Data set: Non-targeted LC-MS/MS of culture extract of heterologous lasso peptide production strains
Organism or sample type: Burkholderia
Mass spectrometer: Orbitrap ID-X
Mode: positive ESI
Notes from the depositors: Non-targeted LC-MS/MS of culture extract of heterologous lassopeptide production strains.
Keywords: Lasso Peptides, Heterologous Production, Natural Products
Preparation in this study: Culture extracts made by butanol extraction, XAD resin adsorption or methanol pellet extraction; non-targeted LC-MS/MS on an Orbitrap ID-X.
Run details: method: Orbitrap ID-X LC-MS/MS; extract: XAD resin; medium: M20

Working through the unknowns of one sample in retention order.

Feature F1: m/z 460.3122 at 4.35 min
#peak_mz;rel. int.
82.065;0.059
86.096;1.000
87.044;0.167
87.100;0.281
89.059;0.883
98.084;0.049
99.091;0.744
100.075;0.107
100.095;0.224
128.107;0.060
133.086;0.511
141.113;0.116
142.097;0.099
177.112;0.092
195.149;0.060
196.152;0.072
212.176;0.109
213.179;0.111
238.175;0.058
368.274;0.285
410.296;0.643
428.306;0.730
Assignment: Ion formula C20H46NO10+; adduct and structure open. A better scan would help confirm this.

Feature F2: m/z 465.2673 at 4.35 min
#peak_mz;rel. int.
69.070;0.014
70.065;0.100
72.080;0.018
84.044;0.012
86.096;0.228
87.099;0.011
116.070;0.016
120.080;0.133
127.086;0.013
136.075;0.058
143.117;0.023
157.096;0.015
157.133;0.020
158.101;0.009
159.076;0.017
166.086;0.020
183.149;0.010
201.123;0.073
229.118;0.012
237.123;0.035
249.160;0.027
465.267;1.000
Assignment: Likely formula C21H38N4O6 ([M+Na]+, ion C21H38N4NaO6+). This ion alone may not settle the call.
Peaks:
  69.070 C5H9+
  70.065 C4H8N+
  72.080 C4H10N+
  84.044 C4H6NO+
  86.096 C5H12N+
  116.070 C5H10NO2+
  120.080 C8H10N+
  127.086 C6H11N2O+
  136.075 C8H10NO+
  143.117 C7H15N2O+
  157.096 C7H13N2O2+
  157.133 C8H17N2O+
  159.076 C6H11N2O3+
  166.086 C9H12NO2+
  183.149 C10H19N2O+
  201.123 C9H17N2O3+
  229.118 C10H17N2O4+
  237.123 C12H17N2O3+
  249.160 C14H21N2O2+
  465.267 precursor

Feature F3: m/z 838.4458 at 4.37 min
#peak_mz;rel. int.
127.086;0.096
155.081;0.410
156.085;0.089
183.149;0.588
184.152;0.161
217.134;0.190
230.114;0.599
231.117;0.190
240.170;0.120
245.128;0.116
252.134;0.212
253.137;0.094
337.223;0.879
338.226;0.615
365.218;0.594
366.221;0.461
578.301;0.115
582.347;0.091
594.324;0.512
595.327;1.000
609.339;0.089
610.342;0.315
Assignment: Likely formula C41H59N9O10 ([M+H]+, ion C41H60N9O10+). A better scan would help confirm this.
Peaks:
  127.086 C6H11N2O+
  155.081 C7H11N2O2+
  183.149 C10H19N2O+
  217.134 C13H17N2O+
  230.114 C9H16N3O4+
  240.170 C12H22N3O2+
  245.128 C14H17N2O2+
  252.134 C12H18N3O3+
  338.226 C10H28N9O4+

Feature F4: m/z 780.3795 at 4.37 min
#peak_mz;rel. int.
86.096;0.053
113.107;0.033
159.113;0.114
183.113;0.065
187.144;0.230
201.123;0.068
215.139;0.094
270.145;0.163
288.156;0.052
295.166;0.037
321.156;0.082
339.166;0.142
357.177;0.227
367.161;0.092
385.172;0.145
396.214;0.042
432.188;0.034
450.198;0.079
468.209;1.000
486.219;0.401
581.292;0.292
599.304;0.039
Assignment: By mass alone: 159.113 C7H15N2O2+, 86.096 C5H12N+. Formula: undetermined. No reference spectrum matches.

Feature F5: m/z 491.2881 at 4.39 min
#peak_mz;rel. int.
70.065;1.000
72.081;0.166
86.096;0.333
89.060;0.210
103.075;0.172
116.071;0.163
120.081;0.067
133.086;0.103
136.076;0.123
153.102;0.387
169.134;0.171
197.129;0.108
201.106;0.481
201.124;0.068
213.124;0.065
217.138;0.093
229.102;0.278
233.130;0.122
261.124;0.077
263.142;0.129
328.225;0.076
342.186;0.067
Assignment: Ion formula probably C25H39N4O6+. A better scan would help confirm this.
Peaks:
  70.065 C4H8N+
  72.081 C4H10N+
  86.096 C5H12N+
  103.075 C5H11O2+
  116.071 C5H10NO2+
  120.081 C8H10N+
  136.076 C8H10NO+
  153.102 C8H13N2O+
  169.134 C9H17N2O+
  197.129 C10H17N2O2+
  201.124 C9H17N2O3+
  229.102 C18H13+
  261.124 C14H17N2O3+
  263.142 C19H19O+
  342.186 C24H24NO+

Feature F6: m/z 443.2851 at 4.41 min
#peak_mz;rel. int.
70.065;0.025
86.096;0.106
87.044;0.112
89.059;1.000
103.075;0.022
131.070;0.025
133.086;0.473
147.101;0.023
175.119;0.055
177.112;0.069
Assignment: By mass alone: 89.059 C4H9O2+, 87.044 C4H7O2+, 86.096 C5H12N+. Commonly read as 89.059 (polyethylene glycol unit), though other structures fit. Formula: undetermined. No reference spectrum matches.

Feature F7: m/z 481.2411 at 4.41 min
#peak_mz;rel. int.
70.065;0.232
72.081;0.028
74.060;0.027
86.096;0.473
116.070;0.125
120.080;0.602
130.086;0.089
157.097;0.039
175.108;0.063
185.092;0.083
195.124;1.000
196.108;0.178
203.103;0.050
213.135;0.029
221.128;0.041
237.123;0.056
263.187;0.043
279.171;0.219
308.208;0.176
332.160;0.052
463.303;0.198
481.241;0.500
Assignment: By mass alone: 120.080 C8H10N+, 116.070 C5H10NO2+, 86.096 C5H12N+, 70.065 C4H8N+. Commonly read as 120.080 (phenylalanine immonium), 86.096 (leucine or isoleucine immonium), 70.065 (proline immonium), though other structures fit. Formula: undetermined. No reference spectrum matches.

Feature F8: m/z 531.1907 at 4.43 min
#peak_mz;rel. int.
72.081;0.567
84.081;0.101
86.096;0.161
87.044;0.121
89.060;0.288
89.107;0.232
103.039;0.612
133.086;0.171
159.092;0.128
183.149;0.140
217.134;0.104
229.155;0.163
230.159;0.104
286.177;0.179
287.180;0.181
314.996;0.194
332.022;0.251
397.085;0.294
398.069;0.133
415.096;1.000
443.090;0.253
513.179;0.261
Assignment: Losses from the precursor: H2O to 513.179. By mass alone: 159.092 C10H11N2+, 103.039 C4H7O3+, 89.107 C4H13N2+, 89.060 C4H9O2+, 87.044 C4H7O2+, 86.096 C5H12N+, 84.081 C5H10N+, 72.081 C4H10N+. Commonly read as 89.060 (polyethylene glycol unit), 86.096 (leucine or isoleucine immonium), though other structures fit. Ranked ion formulas (unconfirmed): C25H31N4O7S+ (100% of fragment height). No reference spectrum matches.

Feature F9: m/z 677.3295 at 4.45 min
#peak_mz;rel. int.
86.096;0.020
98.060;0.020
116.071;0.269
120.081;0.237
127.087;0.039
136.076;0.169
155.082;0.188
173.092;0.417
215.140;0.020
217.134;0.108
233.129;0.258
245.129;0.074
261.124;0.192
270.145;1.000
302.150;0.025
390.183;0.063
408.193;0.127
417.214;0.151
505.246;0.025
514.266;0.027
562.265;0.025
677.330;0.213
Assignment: [M+H]+ of C35H44N6O8; probably NC(Cc1ccc(O)cc1)C(=O)N1CCCC1C(=O)NC(Cc1ccccc1)C(=O)N1CCCC1C(=O)NCC(=O)N1CCCC1C(=O)O or a near isomer. Likely class: Carboxylic acids and derivatives.
Candidates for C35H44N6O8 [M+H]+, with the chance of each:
  NC(Cc1ccc(O)cc1)C(=O)N1CCCC1C(=O)NC(Cc1ccccc1)C(=O)N1CCCC1C(=O)NCC(=O)N1CCCC1C(=O)O (0.72)
  not listed (0.28)
Peaks:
  116.071 C5H10NO2+
  120.081 C8H10N+
  136.076 C8H10NO+
  155.082 C7H11N2O2+
  173.092 C7H13N2O3+
  217.134 C13H17N2O+
  233.129 C13H17N2O2+
  245.129 C14H17N2O2+
  261.124 C14H17N2O3+
  270.145 C12H20N3O4+
  677.330 precursor

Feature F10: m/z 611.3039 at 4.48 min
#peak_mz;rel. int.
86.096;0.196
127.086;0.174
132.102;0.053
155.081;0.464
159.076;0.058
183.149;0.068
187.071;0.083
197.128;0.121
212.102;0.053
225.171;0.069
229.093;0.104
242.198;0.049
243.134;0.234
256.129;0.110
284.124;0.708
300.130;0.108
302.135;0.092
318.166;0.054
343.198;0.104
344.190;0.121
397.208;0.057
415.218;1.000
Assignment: Likely formula C27H42N6O10 ([M+H]+, ion C27H43N6O10+).
Peaks:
  86.096 C5H12N+
  127.086 C6H11N2O+
  132.102 C6H14NO2+
  155.081 C7H11N2O2+
  159.076 C6H11N2O3+
  183.149 C10H19N2O+
  187.071 C7H11N2O4+
  197.128 C10H17N2O2+
  212.102 C9H14N3O3+
  225.171 C11H21N4O+
  229.093 C8H13N4O4+
  242.198 C11H24N5O+
  243.134 C11H19N2O4+
  256.129 C11H18N3O4+
  284.124 C12H18N3O5+
  300.130 C11H18N5O5+
  302.135 C12H20N3O6+
  318.166 C13H24N3O6+
  415.218 C18H31N4O7+

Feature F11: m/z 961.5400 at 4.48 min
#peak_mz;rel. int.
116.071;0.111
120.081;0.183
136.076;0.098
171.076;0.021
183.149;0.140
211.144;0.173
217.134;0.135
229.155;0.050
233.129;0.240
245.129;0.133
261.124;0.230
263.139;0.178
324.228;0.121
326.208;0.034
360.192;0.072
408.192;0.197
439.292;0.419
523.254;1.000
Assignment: Ion formula probably C50H73N8O11+.
Peaks:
  116.071 C5H10NO2+
  120.081 C8H10N+
  136.076 C8H10NO+
  183.149 C10H19N2O+
  211.144 C11H19N2O2+
  217.134 C13H17N2O+
  229.155 C11H21N2O3+
  233.129 C13H17N2O2+
  245.129 C14H17N2O2+
  261.124 C14H17N2O3+
  263.139 C14H19N2O3+
  324.228 C17H30N3O3+

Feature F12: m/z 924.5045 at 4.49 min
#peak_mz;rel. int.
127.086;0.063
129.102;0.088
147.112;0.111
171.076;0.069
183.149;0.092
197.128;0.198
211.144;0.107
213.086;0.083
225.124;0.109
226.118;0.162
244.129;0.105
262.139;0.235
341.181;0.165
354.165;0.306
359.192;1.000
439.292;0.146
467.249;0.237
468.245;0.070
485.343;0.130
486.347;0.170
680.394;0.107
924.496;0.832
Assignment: By mass alone: 171.076 C7H11N2O3+, 147.112 C6H15N2O2+. Formula: undetermined. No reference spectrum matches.

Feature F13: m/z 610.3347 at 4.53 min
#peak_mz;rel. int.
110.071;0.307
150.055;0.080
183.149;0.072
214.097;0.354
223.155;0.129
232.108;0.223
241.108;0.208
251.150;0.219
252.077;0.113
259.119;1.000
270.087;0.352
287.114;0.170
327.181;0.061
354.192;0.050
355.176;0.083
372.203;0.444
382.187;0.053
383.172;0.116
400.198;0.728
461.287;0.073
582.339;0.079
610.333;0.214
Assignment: Likely formula C31H43N7O6 ([M+H]+, ion C31H44N7O6+).
Peaks:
  110.071 C5H8N3+
  150.055 C8H8NO2+
  183.149 C10H19N2O+
  214.097 C12H12N3O+
  223.155 C11H19N4O+
  232.108 C12H14N3O2+
  241.108 C13H13N4O+
  251.150 C12H19N4O2+
  252.077 C14H10N3O2+
  259.119 C13H15N4O2+
  270.087 C14H12N3O3+
  287.114 C14H15N4O3+
  355.176 C19H23N4O3+
  372.203 C19H26N5O3+
  382.187 C20H24N5O3+
  383.172 C20H23N4O4+
  400.198 C20H26N5O4+
  461.287 C23H37N6O4+
  582.339 C30H44N7O5+ loss of CO
  610.333 precursor

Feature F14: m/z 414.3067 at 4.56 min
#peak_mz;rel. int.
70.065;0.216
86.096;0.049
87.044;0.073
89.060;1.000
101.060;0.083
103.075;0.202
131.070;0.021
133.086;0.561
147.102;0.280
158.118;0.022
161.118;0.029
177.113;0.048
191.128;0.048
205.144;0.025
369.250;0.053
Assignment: By mass alone: 147.102 C7H15O3+, 103.075 C5H11O2+, 101.060 C5H9O2+, 89.060 C4H9O2+, 87.044 C4H7O2+, 70.065 C4H8N+. Commonly read as 89.060 (polyethylene glycol unit), 70.065 (proline immonium), though other structures fit. Formula: undetermined. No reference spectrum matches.

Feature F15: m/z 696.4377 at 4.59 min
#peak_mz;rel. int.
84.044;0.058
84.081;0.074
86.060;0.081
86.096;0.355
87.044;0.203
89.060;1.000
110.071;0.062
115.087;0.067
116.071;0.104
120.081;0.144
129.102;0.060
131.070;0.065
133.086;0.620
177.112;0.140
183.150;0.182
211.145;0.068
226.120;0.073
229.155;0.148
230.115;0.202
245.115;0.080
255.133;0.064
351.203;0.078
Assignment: Ion formula probably C30H66NO16+.
Peaks:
  87.044 C4H7O2+
  89.060 C4H9O2+
  131.070 C6H11O3+
  177.112 C8H17O4+
